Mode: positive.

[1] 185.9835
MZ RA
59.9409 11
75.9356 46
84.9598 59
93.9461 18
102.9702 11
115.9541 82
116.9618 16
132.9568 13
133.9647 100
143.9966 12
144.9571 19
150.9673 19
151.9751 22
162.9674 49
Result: Likely inorganic or metal-containing ion. Confidence 0.80. Retention 15 s.

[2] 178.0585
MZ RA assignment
60.0561 19
61.0530 2
61.0595 2
70.0654 24 C4H8N+
71.0687 9
72.0721 3
117.0740 4
118.0751 13
119.0494 3
132.1029 3
133.0372 21 C5H6N2NaO+
137.0686 7
160.0973 6
178.0587 100 C6H9N3NaO2+ (precursor)
Result: [M+Na]+ of C6H9N3O2, probably histidine, NC(Cc1c[nH]cn1)C(=O)O. A better scan would help confirm this. Confidence 0.78. Retention 17 s.
Ranked candidates for C6H9N3O2 [M+Na]+: histidine, NC(Cc1c[nH]cn1)C(=O)O (78%); 2-(2-amino-1H-imidazol-5-yl)propanoic acid, CC(C(=O)O)c1cnc(N)[nH]1 (5%); not listed (17%)

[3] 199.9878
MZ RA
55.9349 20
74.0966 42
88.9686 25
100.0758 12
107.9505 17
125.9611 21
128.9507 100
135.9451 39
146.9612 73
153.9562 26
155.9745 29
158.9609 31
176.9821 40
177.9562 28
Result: Likely inorganic or metal-containing ion. Confidence 0.80. Retention 35 s.

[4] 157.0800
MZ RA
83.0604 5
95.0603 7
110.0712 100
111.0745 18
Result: [M+H]+ of C6H9N3O2, probably histidine, NC(Cc1c[nH]cn1)C(=O)O. Likely class: Carboxylic acids and derivatives. What was isolated is the M+1 isotope of that ion. Confidence 0.85. Retention 16 s.

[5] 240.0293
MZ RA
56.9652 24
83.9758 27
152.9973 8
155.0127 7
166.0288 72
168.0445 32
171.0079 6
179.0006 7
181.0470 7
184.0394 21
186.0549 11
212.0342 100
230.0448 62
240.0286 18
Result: Precursor loses CO to 212.0342, C2H2O3 to 166.0288. Retention 18 s.

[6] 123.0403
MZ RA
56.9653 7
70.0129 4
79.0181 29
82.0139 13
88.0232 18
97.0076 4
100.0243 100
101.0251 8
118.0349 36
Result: Reads as magnesium adduct ion (MgC4H7N2O+). A better scan would help confirm this. Confidence 0.85. Retention 15 s.

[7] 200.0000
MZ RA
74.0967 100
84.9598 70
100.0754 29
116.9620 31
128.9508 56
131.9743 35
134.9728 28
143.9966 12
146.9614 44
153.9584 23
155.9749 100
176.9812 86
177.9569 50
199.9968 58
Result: Likely inorganic or metal-containing ion. Confidence 0.80. Retention 23 s.

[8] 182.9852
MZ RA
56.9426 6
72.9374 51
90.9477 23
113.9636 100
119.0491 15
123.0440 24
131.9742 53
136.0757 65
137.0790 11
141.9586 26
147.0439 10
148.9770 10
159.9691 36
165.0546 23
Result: Reads as iron adduct ion (FeC5H7N2O2+). Confidence 0.77. Retention 34 s.

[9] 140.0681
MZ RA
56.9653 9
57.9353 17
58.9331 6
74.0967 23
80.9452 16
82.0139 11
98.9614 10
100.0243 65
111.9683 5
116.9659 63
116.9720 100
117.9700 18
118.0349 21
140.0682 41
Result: Tentative composition C5H11NNaO2+. This ion alone may not settle the call. Some main peaks are unassigned, so the spectrum may be mixed. Retention 15 s.

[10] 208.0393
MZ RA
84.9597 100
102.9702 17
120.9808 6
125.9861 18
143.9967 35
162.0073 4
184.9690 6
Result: Reads as calcium adduct ion (CaC7H10N3O2+). Confidence 0.80. Retention 38 s.

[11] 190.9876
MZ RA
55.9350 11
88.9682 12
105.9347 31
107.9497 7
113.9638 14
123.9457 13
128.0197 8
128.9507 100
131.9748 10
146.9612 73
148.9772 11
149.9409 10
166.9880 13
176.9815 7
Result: Likely inorganic or metal-containing ion. Confidence 0.80. Retention 24 s.

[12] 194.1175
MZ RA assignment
58.0655 17 C3H8N+
111.9684 2
135.0439 55 C8H7O2+
136.0474 3
194.1174 100 C11H16NO2+ (precursor)
Result: Likely formula C11H16NO2 ([M]+, ion C11H16NO2+). Confidence 0.88. Retention 35 s.
Ranked candidates for C11H16NO2 [M]+: (4-carboxyphenyl)methyl-trimethylazanium, C[N+](C)(C)Cc1ccc(C(=O)O)cc1 (57%); (3-carboxyphenyl)methyl-trimethylazanium, C[N+](C)(C)Cc1cccc(C(=O)O)c1 (6%); not listed (37%)

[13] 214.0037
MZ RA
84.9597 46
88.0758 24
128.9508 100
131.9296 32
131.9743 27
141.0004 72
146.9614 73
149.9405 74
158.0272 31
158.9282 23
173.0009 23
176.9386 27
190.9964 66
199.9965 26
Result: Likely inorganic or metal-containing ion. Confidence 0.80. Retention 24 s.

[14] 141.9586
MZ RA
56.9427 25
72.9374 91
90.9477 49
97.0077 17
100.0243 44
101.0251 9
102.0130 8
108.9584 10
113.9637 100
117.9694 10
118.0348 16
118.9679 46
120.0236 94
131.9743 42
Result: Likely inorganic or metal-containing ion. Confidence 0.80. Retention 15 s.

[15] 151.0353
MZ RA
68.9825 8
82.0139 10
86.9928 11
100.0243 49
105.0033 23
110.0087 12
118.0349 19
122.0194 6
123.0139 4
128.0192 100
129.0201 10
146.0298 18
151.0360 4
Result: Reads as magnesium adduct ion (MgC5H7N2O2+). Confidence 0.79. Retention 14 s.

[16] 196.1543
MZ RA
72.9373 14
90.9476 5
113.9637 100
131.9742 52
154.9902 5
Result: Likely inorganic or metal-containing ion. Confidence 0.80. Retention 33 s.

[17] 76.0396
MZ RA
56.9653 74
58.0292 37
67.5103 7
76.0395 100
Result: Ion formula C2H6NO2+; adduct and structure open. Retention 22 s.

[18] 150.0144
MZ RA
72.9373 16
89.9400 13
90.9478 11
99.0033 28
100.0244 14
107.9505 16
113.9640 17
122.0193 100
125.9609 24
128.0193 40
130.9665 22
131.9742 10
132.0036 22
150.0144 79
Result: Precursor loses H2O to 132.0036, CO to 122.0193. Retention 28 s.

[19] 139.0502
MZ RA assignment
56.9653 29
72.9374 9
74.0967 7
93.0448 6 C5H5N2+
95.0604 8 C5H7N2+
113.9637 7
116.9721 21
121.0396 100 C6H5N2O+
122.0430 5
139.0502 47 C6H7N2O2+ (precursor)
Result: [M+H]+ of C6H6N2O2; best candidate, uncertain: Urocanic acid, O=C(O)C=Cc1cnc[nH]1. Likely class: Azoles. Confidence 0.69. Retention 19 s.
Ranked candidates for C6H6N2O2 [M+H]+: Urocanic acid, O=C(O)C=Cc1cnc[nH]1 (69%); 2-(1H-pyrimidin-6-ylidene)acetic acid, O=C(O)C=C1C=CN=CN1 (9%); not listed (22%)

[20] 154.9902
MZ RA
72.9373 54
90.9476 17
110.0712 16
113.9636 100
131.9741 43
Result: Likely inorganic or metal-containing ion. Confidence 0.80. Retention 38 s.

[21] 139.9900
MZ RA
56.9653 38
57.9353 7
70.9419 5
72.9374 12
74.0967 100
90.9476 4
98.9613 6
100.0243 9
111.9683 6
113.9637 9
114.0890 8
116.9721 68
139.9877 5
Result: Likely inorganic or metal-containing ion. Confidence 0.80. Retention 23 s.

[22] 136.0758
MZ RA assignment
91.0542 100 C7H7+
92.0575 4
113.0190 11
118.0651 4 C8H8N+
119.0491 58 C8H7O+
122.0192 30
136.0758 70 C8H10NO+ (precursor)
Result: Ion formula C8H10NO+; adduct and structure open. A better scan would help confirm this. Confidence 0.98. Retention 26 s.

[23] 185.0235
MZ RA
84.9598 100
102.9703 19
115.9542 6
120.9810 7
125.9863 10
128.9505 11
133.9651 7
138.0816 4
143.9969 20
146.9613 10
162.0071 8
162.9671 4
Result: Reads as calcium adduct ion (CaC5H9N2O3+). Confidence 0.93. Retention 20 s.

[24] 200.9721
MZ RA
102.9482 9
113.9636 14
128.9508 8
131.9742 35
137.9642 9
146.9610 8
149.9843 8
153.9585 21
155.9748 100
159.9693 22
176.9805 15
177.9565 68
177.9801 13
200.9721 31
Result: Likely inorganic or metal-containing ion. Confidence 0.80. Retention 24 s.

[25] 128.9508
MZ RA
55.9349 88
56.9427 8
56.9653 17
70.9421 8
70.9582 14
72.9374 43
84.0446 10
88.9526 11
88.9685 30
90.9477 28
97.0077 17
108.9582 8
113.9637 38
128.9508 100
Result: Likely inorganic or metal-containing ion. Confidence 0.80. Retention 21 s.

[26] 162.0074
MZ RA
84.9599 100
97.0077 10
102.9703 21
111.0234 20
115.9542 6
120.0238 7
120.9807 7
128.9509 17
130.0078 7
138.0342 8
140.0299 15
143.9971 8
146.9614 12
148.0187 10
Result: Likely inorganic or metal-containing ion. Confidence 0.80. Retention 21 s.

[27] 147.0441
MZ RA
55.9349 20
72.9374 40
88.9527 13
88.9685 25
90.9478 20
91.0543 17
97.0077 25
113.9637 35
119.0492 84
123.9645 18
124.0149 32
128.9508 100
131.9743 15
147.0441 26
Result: Tentative composition C9H7O2+. Possibly formed in the source. Some main peaks are unassigned, so the spectrum may be mixed. Retention 21 s.

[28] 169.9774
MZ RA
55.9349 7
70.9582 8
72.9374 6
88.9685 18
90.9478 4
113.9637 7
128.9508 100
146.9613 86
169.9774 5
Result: Likely inorganic or metal-containing ion. Confidence 0.80. Retention 19 s.

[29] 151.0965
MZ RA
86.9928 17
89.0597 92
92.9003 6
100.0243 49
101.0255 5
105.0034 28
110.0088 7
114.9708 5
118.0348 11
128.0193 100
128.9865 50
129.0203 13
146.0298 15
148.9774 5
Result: Ion formula C6H15O4+; adduct and structure open. Some main peaks are unassigned, so the spectrum may be mixed. Retention 32 s.

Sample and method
Source given for the study: food fermentation metagenome
Acquired on: Q Exactive
Preparation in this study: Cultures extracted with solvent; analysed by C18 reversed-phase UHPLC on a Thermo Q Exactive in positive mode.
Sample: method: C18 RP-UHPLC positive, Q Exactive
Data set: cheese cultures - Jan 2018
